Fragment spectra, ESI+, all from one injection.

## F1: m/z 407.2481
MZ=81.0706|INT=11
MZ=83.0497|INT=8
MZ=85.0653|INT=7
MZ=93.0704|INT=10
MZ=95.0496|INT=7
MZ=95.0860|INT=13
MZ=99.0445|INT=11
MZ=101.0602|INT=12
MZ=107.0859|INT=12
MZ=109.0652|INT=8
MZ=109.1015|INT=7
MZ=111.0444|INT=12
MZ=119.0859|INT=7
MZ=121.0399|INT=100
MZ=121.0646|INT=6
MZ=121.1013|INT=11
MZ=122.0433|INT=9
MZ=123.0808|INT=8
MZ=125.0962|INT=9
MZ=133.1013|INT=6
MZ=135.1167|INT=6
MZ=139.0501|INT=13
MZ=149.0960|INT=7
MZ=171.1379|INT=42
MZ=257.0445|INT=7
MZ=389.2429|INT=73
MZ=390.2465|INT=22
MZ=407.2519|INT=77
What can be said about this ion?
Fragments with one fitting formula: 171.1379 C10H19O2+, 149.0960 C10H13O+, 139.0501 C6H7N2O2+, 135.1167 C10H15+, 133.1013 C10H13+, 121.1013 C9H13+, 119.0859 C9H11+, 111.0444 C6H7O2+, 109.1015 C8H13+, 109.0652 C7H9O+, 107.0859 C8H11+, 101.0602 C5H9O2+, 99.0445 C5H7O2+, 95.0860 C7H11+, 95.0496 C6H7O+, 93.0704 C7H9+, 85.0653 C5H9O+, 83.0497 C5H7O+, 81.0706 C6H9+. tR 276 s.

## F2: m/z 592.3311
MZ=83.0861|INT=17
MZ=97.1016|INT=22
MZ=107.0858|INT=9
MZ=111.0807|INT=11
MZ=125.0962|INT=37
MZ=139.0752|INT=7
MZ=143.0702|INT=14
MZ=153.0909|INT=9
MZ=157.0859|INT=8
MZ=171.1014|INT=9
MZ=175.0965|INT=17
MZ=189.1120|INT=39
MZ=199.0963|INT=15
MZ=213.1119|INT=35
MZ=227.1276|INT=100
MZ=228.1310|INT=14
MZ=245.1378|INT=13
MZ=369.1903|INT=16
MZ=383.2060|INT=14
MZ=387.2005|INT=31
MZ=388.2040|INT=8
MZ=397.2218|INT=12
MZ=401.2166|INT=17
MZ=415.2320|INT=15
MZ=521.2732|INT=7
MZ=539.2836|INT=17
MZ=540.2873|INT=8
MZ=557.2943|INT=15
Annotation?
Best ion formula, uncertain: C28H50NO12+. tR 277 s.
Annotated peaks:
- m/z 557.2943 C28H45O11+ (H2O + NH3 lost)
- m/z 539.2836 C28H43O10+ (2 H2O + NH3 lost)
- m/z 521.2732 C28H41O9+ (H9NO3 lost)
- m/z 415.2320 C21H35O8+
- m/z 401.2166 C20H33O8+
- m/z 397.2218 C21H33O7+
- m/z 387.2005 C19H31O8+
- m/z 383.2060 C20H31O7+
- m/z 369.1903 C19H29O7+
- m/z 245.1378 C12H21O5+
- m/z 227.1276 C12H19O4+
- m/z 213.1119 C11H17O4+
- m/z 199.0963 C10H15O4+
- m/z 189.1120 C9H17O4+
- m/z 175.0965 C8H15O4+
- m/z 171.1014 C9H15O3+
- m/z 157.0859 C8H13O3+
- m/z 153.0909 C9H13O2+
- m/z 143.0702 C7H11O3+
- m/z 139.0752 C8H11O2+
- m/z 111.0807 C7H11O+
- m/z 107.0858 C8H11+
- m/z 97.1016 C7H13+
- m/z 83.0861 C6H11+

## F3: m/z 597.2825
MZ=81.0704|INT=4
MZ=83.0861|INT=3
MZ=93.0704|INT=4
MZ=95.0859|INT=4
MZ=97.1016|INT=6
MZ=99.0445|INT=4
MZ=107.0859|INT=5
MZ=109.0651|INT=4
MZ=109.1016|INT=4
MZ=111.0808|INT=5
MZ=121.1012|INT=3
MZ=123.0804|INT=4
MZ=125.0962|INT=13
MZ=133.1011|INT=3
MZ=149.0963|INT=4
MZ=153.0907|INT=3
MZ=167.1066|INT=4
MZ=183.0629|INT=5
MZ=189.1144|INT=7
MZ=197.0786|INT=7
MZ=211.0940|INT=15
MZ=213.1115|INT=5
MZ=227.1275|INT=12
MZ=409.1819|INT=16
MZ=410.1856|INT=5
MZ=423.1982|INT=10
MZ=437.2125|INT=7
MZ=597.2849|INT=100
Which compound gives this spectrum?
Fragments with one fitting formula: 149.0963 C10H13O+, 133.1011 C10H13+, 121.1012 C9H13+, 111.0808 C7H11O+, 109.1016 C8H13+, 109.0651 C7H9O+, 107.0859 C8H11+, 99.0445 C5H7O2+, 97.1016 C7H13+, 95.0859 C7H11+, 93.0704 C7H9+, 83.0861 C6H11+, 81.0704 C6H9+. tR 277 s.

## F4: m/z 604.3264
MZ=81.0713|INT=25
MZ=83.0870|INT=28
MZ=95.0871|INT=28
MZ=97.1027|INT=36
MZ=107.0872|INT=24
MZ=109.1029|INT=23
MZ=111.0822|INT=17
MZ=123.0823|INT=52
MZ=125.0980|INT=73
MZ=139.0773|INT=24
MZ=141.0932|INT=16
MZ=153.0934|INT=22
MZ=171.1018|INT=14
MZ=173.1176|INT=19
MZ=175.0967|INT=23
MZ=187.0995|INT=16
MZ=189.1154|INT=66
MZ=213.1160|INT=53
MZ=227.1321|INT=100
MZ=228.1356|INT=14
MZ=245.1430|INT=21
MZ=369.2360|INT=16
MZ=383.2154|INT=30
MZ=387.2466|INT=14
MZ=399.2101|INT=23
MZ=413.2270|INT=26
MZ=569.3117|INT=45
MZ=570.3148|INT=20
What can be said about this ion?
Fragments with one fitting formula: 173.1176 C9H17O3+, 171.1018 C9H15O3+. tR 279 s.

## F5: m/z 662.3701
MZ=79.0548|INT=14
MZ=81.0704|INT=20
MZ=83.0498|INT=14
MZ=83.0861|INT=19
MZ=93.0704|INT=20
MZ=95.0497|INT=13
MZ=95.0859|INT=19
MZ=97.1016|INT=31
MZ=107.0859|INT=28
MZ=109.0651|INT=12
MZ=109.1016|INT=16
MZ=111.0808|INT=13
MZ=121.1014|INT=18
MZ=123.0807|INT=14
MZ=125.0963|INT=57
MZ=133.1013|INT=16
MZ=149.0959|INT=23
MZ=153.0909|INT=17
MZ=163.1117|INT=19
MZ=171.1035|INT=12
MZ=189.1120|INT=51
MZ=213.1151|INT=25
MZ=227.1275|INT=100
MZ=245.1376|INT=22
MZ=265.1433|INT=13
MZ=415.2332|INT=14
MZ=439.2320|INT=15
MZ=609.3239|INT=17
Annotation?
Fragments with one fitting formula: 163.1117 C11H15O+, 133.1013 C10H13+, 121.1014 C9H13+, 111.0808 C7H11O+, 109.1016 C8H13+, 109.0651 C7H9O+, 107.0859 C8H11+, 97.1016 C7H13+, 95.0859 C7H11+, 95.0497 C6H7O+, 93.0704 C7H9+, 83.0861 C6H11+, 83.0498 C5H7O+, 81.0704 C6H9+, 79.0548 C6H7+. Tentative formulas, best first: C39H52NO8+ 0.21. tR 279 s.

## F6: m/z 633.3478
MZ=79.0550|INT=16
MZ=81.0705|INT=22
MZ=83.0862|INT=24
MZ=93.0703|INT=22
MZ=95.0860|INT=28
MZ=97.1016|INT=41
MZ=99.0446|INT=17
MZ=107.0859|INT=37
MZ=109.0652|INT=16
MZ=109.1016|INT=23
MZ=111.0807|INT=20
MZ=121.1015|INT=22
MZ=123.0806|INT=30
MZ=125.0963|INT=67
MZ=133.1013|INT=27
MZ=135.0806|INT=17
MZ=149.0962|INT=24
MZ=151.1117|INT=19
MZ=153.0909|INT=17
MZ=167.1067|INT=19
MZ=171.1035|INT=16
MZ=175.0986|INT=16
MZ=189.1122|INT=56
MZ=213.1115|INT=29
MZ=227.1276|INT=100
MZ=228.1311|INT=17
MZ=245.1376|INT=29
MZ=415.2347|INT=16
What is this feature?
Best ion formula, uncertain: C31H53O13+. This ion alone may not settle the call. tR 278 s.
Annotated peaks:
- m/z 415.2347 C21H35O8+
- m/z 245.1376 C12H21O5+
- m/z 227.1276 C12H19O4+
- m/z 213.1115 C11H17O4+
- m/z 189.1122 C9H17O4+
- m/z 167.1067 C10H15O2+
- m/z 153.0909 C9H13O2+
- m/z 151.1117 C10H15O+
- m/z 149.0962 C10H13O+
- m/z 133.1013 C10H13+
- m/z 121.1015 C9H13+
- m/z 111.0807 C7H11O+
- m/z 109.1016 C8H13+
- m/z 109.0652 C7H9O+
- m/z 107.0859 C8H11+
- m/z 99.0446 C5H7O2+
- m/z 97.1016 C7H13+
- m/z 95.0860 C7H11+
- m/z 93.0703 C7H9+
- m/z 83.0862 C6H11+
- m/z 81.0705 C6H9+
- m/z 79.0550 C6H7+

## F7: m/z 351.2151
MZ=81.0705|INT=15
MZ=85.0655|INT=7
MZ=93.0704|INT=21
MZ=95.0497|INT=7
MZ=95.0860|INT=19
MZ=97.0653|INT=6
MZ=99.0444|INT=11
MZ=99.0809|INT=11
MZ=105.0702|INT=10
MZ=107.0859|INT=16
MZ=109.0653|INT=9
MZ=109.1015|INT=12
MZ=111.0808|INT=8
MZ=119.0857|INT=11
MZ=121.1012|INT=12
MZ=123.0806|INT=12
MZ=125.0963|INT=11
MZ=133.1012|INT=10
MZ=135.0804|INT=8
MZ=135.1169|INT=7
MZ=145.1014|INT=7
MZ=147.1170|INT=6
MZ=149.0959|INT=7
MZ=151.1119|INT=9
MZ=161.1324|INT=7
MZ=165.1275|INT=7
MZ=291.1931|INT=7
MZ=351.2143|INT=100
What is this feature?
Best ion formula, uncertain: C18H32NaO5+. tR 279 s.
Annotated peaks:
- m/z 351.2143 precursor
- m/z 291.1931 C16H28NaO3+ (C2H4O2 lost)
- m/z 165.1275 C11H17O+
- m/z 161.1324 C12H17+
- m/z 151.1119 C10H15O+
- m/z 149.0959 C10H13O+
- m/z 147.1170 C11H15+
- m/z 145.1014 C11H13+
- m/z 135.1169 C10H15+
- m/z 133.1012 C10H13+
- m/z 121.1012 C9H13+
- m/z 119.0857 C9H11+
- m/z 111.0808 C7H11O+
- m/z 109.1015 C8H13+
- m/z 109.0653 C7H9O+
- m/z 107.0859 C8H11+
- m/z 105.0702 C8H9+
- m/z 99.0809 C6H11O+
- m/z 99.0444 C5H7O2+
- m/z 97.0653 C6H9O+
- m/z 95.0860 C7H11+
- m/z 95.0497 C6H7O+
- m/z 93.0704 C7H9+
- m/z 85.0655 C5H9O+
- m/z 81.0705 C6H9+

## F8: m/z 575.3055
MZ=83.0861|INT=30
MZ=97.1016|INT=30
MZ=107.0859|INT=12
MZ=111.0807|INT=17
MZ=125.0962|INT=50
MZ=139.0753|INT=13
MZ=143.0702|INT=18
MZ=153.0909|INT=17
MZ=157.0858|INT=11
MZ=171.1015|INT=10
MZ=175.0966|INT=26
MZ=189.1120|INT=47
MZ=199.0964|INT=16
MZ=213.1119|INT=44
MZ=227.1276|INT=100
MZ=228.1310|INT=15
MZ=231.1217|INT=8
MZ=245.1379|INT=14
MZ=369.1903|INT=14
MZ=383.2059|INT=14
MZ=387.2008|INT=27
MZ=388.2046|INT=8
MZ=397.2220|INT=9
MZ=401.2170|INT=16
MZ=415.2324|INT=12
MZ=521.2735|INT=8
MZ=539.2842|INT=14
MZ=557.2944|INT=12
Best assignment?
Best ion formula, uncertain: C28H47O12+. tR 277 s.
Annotated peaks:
- m/z 557.2944 C28H45O11+ (H2O lost)
- m/z 539.2842 C28H43O10+ (2 H2O lost)
- m/z 521.2735 C28H41O9+ (3 H2O lost)
- m/z 415.2324 C21H35O8+
- m/z 401.2170 C20H33O8+
- m/z 397.2220 C21H33O7+
- m/z 387.2008 C19H31O8+
- m/z 383.2059 C20H31O7+
- m/z 369.1903 C19H29O7+
- m/z 245.1379 C12H21O5+
- m/z 227.1276 C12H19O4+
- m/z 213.1119 C11H17O4+
- m/z 199.0964 C10H15O4+
- m/z 189.1120 C9H17O4+
- m/z 175.0966 C8H15O4+
- m/z 171.1015 C9H15O3+
- m/z 157.0858 C8H13O3+
- m/z 153.0909 C9H13O2+
- m/z 143.0702 C7H11O3+
- m/z 139.0753 C8H11O2+
- m/z 111.0807 C7H11O+
- m/z 107.0859 C8H11+
- m/z 97.1016 C7H13+
- m/z 83.0861 C6H11+

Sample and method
Organism or sample type: Homo sapiens
Mass spectrometer: Q Exactive
Preparation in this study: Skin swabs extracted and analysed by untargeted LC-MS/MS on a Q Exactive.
Material: skin swab
Dataset: MS Person Group 2
